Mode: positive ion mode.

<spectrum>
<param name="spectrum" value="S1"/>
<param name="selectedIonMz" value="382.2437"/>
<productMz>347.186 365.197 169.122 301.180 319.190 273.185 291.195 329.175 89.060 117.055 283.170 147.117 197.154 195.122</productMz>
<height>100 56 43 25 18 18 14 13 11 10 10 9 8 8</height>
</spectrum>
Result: The ion is C17H36NO8+. This scan alone may not settle the call. Much of the strong signal is not assigned to this ion. Retention 7.9 min.

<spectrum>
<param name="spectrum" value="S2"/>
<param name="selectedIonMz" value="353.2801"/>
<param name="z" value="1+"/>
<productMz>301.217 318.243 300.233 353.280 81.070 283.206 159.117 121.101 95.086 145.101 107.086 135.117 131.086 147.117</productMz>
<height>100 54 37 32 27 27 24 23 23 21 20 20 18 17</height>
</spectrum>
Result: Precursor loses H2O + NH3 to 318.243. Tentative formulas, best first: C20H37N2O3+, score 0.89. The first would be C20H36N2O3 as [M+H]+. Assuming C20H37N2O3+: fragments: 318.243 C20H32NO2+, 300.233 C20H30NO+, 159.117 C12H15+, 147.117 C11H15+, 135.117 C10H15+, 131.086 C10H11+, 107.086 C8H11+, 95.086 C7H11+, 81.070 C6H9+. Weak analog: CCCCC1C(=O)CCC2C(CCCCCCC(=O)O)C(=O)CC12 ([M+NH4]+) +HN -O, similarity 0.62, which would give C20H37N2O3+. Retention 8.0 min.

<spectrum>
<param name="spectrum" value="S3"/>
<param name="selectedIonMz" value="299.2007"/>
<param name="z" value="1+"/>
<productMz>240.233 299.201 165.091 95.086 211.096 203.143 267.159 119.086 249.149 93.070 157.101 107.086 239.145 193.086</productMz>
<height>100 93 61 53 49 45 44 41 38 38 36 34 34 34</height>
<label>"" "precursor" "C10H13O2+ (loss of C10H14)" "C7H11+" "" "C14H19O+ (loss of C6H8O)" "" "C9H11+ (loss of C11H16O2)" "" "C7H9+" "C12H13+ (loss of C8H14O2)" "C8H11+ (loss of C12H16O2)" "" ""</label>
</spectrum>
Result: The ion is C20H27O2+. (p = 1.00). Retention 8.1 min.

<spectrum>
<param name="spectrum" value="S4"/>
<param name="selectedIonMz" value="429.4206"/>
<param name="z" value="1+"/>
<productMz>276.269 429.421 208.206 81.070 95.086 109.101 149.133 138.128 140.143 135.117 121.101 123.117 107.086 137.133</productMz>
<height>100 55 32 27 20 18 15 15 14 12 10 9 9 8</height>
<label>"C19H34N+ (loss of C10H19N)" "precursor" "C14H26N+" "C6H9+" "C7H11+" "C8H13+" "C11H17+" "C9H16N+" "C9H18N+" "C10H15+" "" "C9H15+" "C8H11+" "C10H17+"</label>
</spectrum>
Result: [M+H]+ of C29H52N2; a weak lead is CC(C)=CCNCCCCN(CC=C(C)C)CC1C(C)=CCC2C(C)(C)CCCC12C or something close to it. (p = 0.51). Retention 8.2 min.
Chance of each structure for C29H52N2 [M+H]+: 19% CC(C)=CCNCCCCN(CC=C(C)C)CC1C(C)=CCC2C(C)(C)CCCC12C; 10% CC(C)=CCCC(C)=CCCC(C)=CCNCCCCNCC=C(C)CCC=C(C)C (in silico); 71% other

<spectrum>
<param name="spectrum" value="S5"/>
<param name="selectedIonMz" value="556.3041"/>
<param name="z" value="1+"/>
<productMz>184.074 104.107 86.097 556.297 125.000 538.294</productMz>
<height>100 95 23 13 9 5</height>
<label>"C5H15NO4P+" "C5H14NO+" "C5H12N+" "" "C2H6O4P+" "C28H45NO7P+ (loss of H2O)"</label>
</spectrum>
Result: C28H47NO8P+; most likely C28H46NO8P as [M+H]+. No structure assigned. (p = 0.74). Retention 8.2 min.

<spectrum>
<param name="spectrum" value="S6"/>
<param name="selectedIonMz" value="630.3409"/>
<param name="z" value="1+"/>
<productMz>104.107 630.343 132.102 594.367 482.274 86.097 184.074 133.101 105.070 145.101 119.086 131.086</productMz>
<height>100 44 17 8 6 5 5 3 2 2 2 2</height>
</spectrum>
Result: By mass alone: 132.102 C6H14NO2+, 104.107 C5H14NO+, 86.097 C5H12N+. Possible markers: 104.107 (choline). Tentative formulas, best first: C31H53NO10P+, score 0.41. Retention 8.3 min.

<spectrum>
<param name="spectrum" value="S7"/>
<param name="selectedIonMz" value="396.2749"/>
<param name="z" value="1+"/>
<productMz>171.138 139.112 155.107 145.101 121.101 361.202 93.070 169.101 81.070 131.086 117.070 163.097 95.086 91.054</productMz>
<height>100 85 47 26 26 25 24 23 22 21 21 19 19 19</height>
<label>"C10H19O2+" "C9H15O+" "C9H15O2+" "" "" "" "C7H9+" "C13H13+" "C6H9+" "C10H11+" "C9H9+" "C7H15O4+" "C7H11+" "C7H7+"</label>
</spectrum>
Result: Ion formula probably C22H38NO5+. (p = 0.59). Retention 8.4 min.

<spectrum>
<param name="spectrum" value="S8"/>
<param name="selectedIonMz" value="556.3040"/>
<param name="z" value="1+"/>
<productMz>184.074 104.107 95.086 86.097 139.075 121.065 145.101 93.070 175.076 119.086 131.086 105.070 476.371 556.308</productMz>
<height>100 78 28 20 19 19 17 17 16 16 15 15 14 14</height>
<label>"C5H15NO4P+" "C5H14NO+" "C7H11+" "C5H12N+" "C8H11O2+" "C8H9O+" "" "C7H9+" "C11H11O2+" "C9H11+" "C10H11+" "C8H9+" "" "precursor"</label>
</spectrum>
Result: The ion is C28H47NO8P+. Class: Glycerophospholipids. This scan alone may not settle the call. (p = 0.97). Retention 8.4 min.

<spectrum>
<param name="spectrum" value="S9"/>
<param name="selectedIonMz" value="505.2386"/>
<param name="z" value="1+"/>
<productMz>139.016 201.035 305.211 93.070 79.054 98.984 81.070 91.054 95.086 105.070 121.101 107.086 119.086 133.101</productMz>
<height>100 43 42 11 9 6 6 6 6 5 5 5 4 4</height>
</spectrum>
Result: By mass alone: 105.070 C8H9+, 95.086 C7H11+, 93.070 C7H9+, 91.054 C7H7+, 81.070 C6H9+, 79.054 C6H7+. Retention 8.4 min.

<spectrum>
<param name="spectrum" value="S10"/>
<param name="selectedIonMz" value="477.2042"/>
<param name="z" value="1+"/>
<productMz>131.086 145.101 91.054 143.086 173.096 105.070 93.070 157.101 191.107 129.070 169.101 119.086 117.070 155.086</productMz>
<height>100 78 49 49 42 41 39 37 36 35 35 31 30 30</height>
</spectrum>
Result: By mass alone: 169.101 C13H13+, 157.101 C12H13+, 155.086 C12H11+, 143.086 C11H11+, 131.086 C10H11+, 129.070 C10H9+, 119.086 C9H11+, 117.070 C9H9+, 105.070 C8H9+, 93.070 C7H9+, 91.054 C7H7+. Possible markers: 91.054 (benzyl or tropylium). Tentative formulas, best first: C25H34O7P+, score 0.34. Retention 8.4 min.

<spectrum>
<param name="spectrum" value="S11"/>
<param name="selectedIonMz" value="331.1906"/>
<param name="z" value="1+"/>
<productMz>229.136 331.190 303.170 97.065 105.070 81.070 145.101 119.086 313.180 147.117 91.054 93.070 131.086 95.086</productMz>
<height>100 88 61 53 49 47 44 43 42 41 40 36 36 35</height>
<label>"" "precursor" "" "C6H9O+" "C8H9+" "C6H9+" "" "C9H11+" "C20H25O3+ (loss of H2O)" "C11H15+ (loss of C9H12O4)" "C7H7+" "C7H9+" "C10H11+" "C7H11+"</label>
</spectrum>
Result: The ion is C20H27O4+. (p = 1.00). Retention 8.5 min.

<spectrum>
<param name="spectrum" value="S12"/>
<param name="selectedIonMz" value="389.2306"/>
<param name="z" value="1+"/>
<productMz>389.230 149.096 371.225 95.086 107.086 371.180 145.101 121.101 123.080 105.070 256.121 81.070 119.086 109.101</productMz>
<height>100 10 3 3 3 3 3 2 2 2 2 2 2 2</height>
<label>"precursor" "C10H13O+" "" "C7H11+" "C8H11+" "" "" "" "C8H11O+" "C8H9+" "" "C6H9+" "C9H11+" "C8H13+"</label>
</spectrum>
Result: Ion formula probably C21H34NaO5+. This scan alone may not settle the call. (p = 0.67). Retention 8.5 min.
Chance of each structure for C21H34O5 [M+Na]+: 12% Prostaglandin E2 methyl ester, CCCCCC(O)C=CC1C(O)CC(=O)C1CC=CCCCC(=O)OC; 5% Prostaglandin D2 methyl ester, CCCCCC(O)C=CC1C(=O)CC(O)C1CC=CCCCC(=O)OC; 83% other

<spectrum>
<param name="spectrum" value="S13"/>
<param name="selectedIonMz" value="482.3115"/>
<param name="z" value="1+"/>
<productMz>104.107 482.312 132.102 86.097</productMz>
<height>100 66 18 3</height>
<label>"C5H14NO+" "precursor" "C6H14NO2+" ""</label>
</spectrum>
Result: Ion formula probably C26H44NO7+. This scan alone may not settle the call. (p = 0.87). Retention 8.6 min.

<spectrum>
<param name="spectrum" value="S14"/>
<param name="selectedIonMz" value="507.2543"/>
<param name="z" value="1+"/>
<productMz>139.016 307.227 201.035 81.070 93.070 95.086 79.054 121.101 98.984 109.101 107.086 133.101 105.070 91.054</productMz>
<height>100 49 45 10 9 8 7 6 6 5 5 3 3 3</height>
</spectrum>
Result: By mass alone: 109.101 C8H13+, 107.086 C8H11+, 95.086 C7H11+, 93.070 C7H9+, 81.070 C6H9+, 79.054 C6H7+. Retention 8.7 min.

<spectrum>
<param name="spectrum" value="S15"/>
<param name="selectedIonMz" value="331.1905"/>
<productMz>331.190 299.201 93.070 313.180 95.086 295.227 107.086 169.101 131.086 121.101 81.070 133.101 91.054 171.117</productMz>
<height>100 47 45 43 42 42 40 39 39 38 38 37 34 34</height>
<label>"precursor" "" "C7H9+" "C20H25O3+ (loss of H2O)" "C7H11+" "" "C8H11+" "C13H13+ (loss of C7H14O4)" "C10H11+" "" "C6H9+" "" "C7H7+" "C13H15+ (loss of C7H12O4)"</label>
</spectrum>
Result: The ion is C20H27O4+. (p = 1.00). Retention 8.9 min.

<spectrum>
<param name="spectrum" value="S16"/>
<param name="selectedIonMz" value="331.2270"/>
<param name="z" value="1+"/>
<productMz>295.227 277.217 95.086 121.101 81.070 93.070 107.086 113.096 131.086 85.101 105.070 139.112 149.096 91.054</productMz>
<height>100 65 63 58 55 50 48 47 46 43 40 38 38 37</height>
<label>"" "C18H29O2+ (loss of C3H2O)" "C7H11+" "" "C6H9+" "C7H9+" "C8H11+" "C7H13O+" "C10H11+" "C6H13+" "C8H9+" "C9H15O+ (loss of C12H16O2)" "C10H13O+ (loss of C11H18O2)" "C7H7+"</label>
</spectrum>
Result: The ion is C21H31O3+. (p = 1.00). Retention 8.9 min.

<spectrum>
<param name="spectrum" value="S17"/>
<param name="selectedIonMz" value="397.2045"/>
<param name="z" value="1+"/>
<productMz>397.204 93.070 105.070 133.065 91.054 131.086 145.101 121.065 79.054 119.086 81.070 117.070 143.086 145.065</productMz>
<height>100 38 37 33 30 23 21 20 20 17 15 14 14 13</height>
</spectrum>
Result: Tentative formulas, best first: C21H33O5S+, score 0.75; C24H30ClN2O+, score 0.16. Assuming C21H33O5S+: assigned ions: 145.065 C10H9O+, 143.086 C11H11+, 133.065 C9H9O+, 131.086 C10H11+, 121.065 C8H9O+, 119.086 C9H11+, 117.070 C9H9+, 105.070 C8H9+, 93.070 C7H9+, 91.054 C7H7+, 81.070 C6H9+, 79.054 C6H7+. Retention 8.9 min.

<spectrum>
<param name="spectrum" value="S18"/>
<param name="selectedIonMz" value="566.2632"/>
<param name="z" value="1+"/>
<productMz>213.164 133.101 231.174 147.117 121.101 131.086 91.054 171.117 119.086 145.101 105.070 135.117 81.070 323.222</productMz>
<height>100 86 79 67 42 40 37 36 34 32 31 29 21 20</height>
<label>"C16H21+" "" "C16H23O+" "C11H15+" "" "C10H11+" "C7H7+" "C13H15+" "C9H11+" "" "C8H9+" "C10H15+" "C6H9+" "C19H31O4+"</label>
</spectrum>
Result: A weak lead: SQMG 16:4, C25H40O11S, [M+NH4]+. (p = 0.56). Retention 8.9 min.

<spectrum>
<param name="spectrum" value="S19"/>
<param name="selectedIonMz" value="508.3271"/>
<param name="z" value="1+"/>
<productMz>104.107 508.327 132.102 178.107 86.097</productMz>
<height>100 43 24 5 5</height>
<label>"C5H14NO+" "precursor" "C6H14NO2+" "C7H16NO4+" "C5H12N+"</label>
</spectrum>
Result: [M+H]+ of C28H45NO7; probably CCC=CCC=CCC=CCC=CCC=CCC(=O)OCC(O)COC(OCC[N+](C)(C)C)C(=O)[O-] or a near isomer. (p = 0.71). Retention 9.1 min.
Chance of each structure for C28H45NO7 [M+H]+: 71% CCC=CCC=CCC=CCC=CCC=CCC(=O)OCC(O)COC(OCC[N+](C)(C)C)C(=O)[O-]; 29% other

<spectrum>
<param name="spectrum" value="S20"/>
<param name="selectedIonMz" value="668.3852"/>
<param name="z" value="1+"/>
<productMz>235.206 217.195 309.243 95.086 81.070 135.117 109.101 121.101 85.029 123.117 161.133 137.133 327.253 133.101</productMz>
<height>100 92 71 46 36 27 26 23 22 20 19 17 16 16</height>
<label>"C16H27O+" "C16H25+" "C19H33O3+" "C7H11+" "C6H9+" "C10H15+" "C8H13+" "" "C4H5O2+" "C9H15+" "C12H17+" "C10H17+" "C19H35O4+" ""</label>
</spectrum>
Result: Ion formula probably C31H58NO14+. Retention 9.1 min.

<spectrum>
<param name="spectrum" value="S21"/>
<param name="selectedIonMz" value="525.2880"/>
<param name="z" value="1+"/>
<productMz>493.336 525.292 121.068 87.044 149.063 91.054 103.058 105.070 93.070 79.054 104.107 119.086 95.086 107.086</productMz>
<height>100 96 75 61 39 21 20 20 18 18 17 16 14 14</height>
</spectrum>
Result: By mass alone: 119.086 C9H11+, 107.086 C8H11+, 105.070 C8H9+, 104.107 C5H14NO+, 95.086 C7H11+, 93.070 C7H9+, 91.054 C7H7+, 87.044 C4H7O2+, 79.054 C6H7+. Possible markers: 104.107 (choline), 91.054 (benzyl or tropylium). Retention 9.1 min.

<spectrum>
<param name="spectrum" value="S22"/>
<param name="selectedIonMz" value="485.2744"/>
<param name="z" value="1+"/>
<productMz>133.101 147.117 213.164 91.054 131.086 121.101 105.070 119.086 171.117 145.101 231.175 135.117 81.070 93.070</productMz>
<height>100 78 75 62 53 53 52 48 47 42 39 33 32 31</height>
<label>"" "C11H15+" "C16H21+" "C7H7+" "C10H11+" "" "C8H9+" "C9H11+" "C13H15+" "" "C16H23O+" "C10H15+" "C6H9+" "C7H9+"</label>
</spectrum>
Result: A weak lead: MGMG 16:4, C25H40O9, [M+H]+. (p = 0.60). Retention 9.1 min.

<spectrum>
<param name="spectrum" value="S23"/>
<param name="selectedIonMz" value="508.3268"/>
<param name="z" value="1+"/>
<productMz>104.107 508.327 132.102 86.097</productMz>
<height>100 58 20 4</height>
<label>"C5H14NO+" "precursor" "C6H14NO2+" ""</label>
</spectrum>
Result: [M+H]+ of C28H45NO7; probably CCC=CCC=CCC=CCC=CCC=CCC(=O)OCC(O)COC(OCC[N+](C)(C)C)C(=O)[O-] or a near isomer. (p = 0.71). Retention 9.2 min.
Chance of each structure for C28H45NO7 [M+H]+: 71% CCC=CCC=CCC=CCC=CCC=CCC(=O)OCC(O)COC(OCC[N+](C)(C)C)C(=O)[O-]; 29% other

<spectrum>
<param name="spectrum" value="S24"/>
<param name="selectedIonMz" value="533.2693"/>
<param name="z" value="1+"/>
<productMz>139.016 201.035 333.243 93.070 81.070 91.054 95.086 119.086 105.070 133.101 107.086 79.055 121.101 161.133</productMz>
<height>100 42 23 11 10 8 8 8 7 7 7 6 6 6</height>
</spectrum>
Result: By mass alone: 161.133 C12H17+, 119.086 C9H11+, 107.086 C8H11+, 105.070 C8H9+, 95.086 C7H11+, 93.070 C7H9+, 91.054 C7H7+, 81.070 C6H9+, 79.055 C6H7+. Retention 9.2 min.

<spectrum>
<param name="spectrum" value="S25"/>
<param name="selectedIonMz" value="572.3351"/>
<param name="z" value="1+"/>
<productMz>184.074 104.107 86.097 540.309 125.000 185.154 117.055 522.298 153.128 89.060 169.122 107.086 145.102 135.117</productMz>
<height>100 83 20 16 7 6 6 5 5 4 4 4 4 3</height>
<label>"C5H15NO4P+" "C5H14NO+" "C5H12N+" "C28H47NO7P+ (loss of CH4O)" "C2H6O4P+" "C11H21O2+" "C5H9O3+" "C28H45NO6P+ (loss of CH6O2)" "C10H17O+" "" "C10H17O2+" "" "" ""</label>
</spectrum>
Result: Ion formula probably C29H51NO8P+. Retention 9.3 min.

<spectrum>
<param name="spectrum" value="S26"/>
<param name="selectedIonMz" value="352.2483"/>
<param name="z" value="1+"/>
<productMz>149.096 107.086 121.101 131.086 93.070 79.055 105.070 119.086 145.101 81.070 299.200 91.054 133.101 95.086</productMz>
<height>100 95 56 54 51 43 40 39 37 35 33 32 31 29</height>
<label>"C10H13O+" "C8H11+" "" "C10H11+" "C7H9+" "C6H7+" "C8H9+" "C9H11+" "" "C6H9+" "C20H27O2+ (loss of 2 H2O + NH3)" "C7H7+" "" "C7H11+"</label>
</spectrum>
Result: A weak lead: FA 20:5;O2, C20H30O4, [M+NH4]+. (p = 0.53). Retention 9.4 min.

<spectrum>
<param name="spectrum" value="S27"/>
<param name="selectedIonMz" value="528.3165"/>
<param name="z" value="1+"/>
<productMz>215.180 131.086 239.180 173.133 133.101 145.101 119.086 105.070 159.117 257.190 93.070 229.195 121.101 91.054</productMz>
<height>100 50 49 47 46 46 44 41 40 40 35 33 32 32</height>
<label>"C16H23+" "C10H11+" "C18H23+" "C13H17+" "" "" "C9H11+" "C8H9+" "C12H15+" "C18H25O+" "C7H9+" "C17H25+" "" "C7H7+"</label>
</spectrum>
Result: Ion formula probably C27H46NO9+. (p = 0.60). Retention 9.5 min.

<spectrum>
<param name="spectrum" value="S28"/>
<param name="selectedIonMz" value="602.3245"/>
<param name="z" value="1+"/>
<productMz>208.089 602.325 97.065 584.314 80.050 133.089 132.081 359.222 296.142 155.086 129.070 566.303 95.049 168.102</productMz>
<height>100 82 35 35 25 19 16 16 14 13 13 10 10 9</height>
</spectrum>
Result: Precursor loses H2O to 584.314, 2 H2O to 566.303. By mass alone: 168.102 C9H14NO2+, 155.086 C12H11+, 132.081 C9H10N+, 129.070 C10H9+, 97.065 C6H9O+, 95.049 C6H7O+, 80.050 C5H6N+. Tentative formulas, best first: C38H45NNaO4+, score 0.08. Retention 9.5 min.

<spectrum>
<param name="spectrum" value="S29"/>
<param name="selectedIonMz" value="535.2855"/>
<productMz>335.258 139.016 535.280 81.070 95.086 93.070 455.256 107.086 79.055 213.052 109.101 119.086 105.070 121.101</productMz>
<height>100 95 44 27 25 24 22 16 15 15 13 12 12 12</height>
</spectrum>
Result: By mass alone: 119.086 C9H11+, 109.101 C8H13+, 107.086 C8H11+, 105.070 C8H9+, 95.086 C7H11+, 93.070 C7H9+, 81.070 C6H9+, 79.055 C6H7+. Tentative formulas, best first: C26H48O7PS+, score 0.09. Retention 9.6 min.

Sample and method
Source given for the study: Ocean Environmental Samples
Acquired on: Q Exactive
Method: Q Exactive
Project: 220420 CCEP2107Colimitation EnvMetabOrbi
